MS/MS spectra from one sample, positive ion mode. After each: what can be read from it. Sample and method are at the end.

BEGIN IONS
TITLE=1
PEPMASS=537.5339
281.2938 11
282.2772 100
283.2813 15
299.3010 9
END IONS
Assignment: Best ion formula, uncertain: C34H69N2O2+. A better scan would help confirm this. Retention time: 10.5 min.

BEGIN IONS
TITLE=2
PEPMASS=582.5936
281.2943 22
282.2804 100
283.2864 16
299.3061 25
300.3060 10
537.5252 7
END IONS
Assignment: [M+NH4]+ of C36H72N2O2; a weak lead is N-[2-(hexadecanoylamino)ethyl]octadecanamide, CCCCCCCCCCCCCCCCCC(=O)NCCNC(=O)CCCCCCCCCCCCCCC or something close to it. Confidence 0.69. Retention time: 10.5 min.
Peaks:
  281.2943 C18H37N2+
  282.2804 C18H36NO+
  299.3061 C18H39N2O+
Structure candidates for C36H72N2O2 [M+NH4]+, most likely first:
  0.69 N-[2-(hexadecanoylamino)ethyl]octadecanamide, CCCCCCCCCCCCCCCCCC(=O)NCCNC(=O)CCCCCCCCCCCCCCC
  0.31 not listed

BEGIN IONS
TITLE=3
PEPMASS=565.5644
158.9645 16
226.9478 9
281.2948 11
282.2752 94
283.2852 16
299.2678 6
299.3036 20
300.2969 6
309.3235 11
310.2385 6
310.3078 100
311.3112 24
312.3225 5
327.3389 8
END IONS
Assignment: Composition C36H73N2O2+; not identified further. A better scan would help confirm this. Retention time: 11.5 min.

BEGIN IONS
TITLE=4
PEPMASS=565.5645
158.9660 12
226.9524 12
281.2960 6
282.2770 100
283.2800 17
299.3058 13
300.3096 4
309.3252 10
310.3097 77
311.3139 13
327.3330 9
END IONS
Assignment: Best ion formula, uncertain: C36H73N2O2+. A better scan would help confirm this. Retention time: 11.5 min.

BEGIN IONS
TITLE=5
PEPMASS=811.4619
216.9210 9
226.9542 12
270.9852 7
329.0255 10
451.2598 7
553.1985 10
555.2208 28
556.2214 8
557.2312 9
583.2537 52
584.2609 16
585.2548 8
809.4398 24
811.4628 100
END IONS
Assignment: Best ion formula, uncertain: C44H68NaO12+. Confidence 0.53. Retention time: 12.1 min.
Peaks:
  555.2208 C28H36NaO10+
  583.2537 C30H40NaO10+
  584.2609 C30H41NaO10+•
  811.4628 C44H68NaO12+ precursor

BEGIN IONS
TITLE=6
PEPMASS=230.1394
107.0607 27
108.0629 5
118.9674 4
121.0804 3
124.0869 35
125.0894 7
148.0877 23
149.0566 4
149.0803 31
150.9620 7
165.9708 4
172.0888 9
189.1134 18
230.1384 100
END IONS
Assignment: Low-mass fragments fit 124.0869 C6H10N3+, 107.0607 C6H7N2+. Retention time: 12.3 min.

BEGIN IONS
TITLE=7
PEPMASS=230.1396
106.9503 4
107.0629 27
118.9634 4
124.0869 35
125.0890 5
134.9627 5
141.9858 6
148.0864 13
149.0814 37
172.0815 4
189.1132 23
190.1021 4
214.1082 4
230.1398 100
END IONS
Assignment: Composition C12H16N5+; not identified further. Likely class: Diazines. A better scan would help confirm this. Confidence 0.98. Retention time: 12.3 min.
Peaks:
  124.0869 C6H10N3+
  148.0864 C8H10N3+
  149.0814 C7H9N4+
  189.1132 C10H13N4+
  214.1082 C11H12N5+
  230.1398 C12H16N5+ precursor

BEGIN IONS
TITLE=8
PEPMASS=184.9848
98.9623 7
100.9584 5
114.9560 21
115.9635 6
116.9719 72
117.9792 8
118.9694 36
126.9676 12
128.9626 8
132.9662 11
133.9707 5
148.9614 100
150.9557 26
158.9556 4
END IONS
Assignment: Likely inorganic or metal-containing ion. Confidence 0.80. Retention time: 12.4 min.

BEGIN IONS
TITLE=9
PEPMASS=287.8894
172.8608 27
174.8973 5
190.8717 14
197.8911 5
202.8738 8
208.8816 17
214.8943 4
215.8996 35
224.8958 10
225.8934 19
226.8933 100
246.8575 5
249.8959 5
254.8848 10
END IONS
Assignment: Likely inorganic or metal-containing ion. Confidence 0.80. Retention time: 12.6 min.

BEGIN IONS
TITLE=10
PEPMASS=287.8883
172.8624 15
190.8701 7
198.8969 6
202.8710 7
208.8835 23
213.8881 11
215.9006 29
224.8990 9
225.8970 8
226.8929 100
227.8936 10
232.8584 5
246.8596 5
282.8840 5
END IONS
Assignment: Likely inorganic or metal-containing ion. Confidence 0.80. Retention time: 12.7 min.

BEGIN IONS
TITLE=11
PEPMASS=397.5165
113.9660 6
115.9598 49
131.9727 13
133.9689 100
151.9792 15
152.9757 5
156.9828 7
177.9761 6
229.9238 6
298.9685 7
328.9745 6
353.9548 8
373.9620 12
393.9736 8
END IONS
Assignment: Likely inorganic or metal-containing ion. Confidence 0.80. Retention time: 12.9 min.

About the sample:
Study organism: Coral
MS platform: Q Exactive
Project: Coral Organelles
Keywords: Coral, non-targted metabolomics
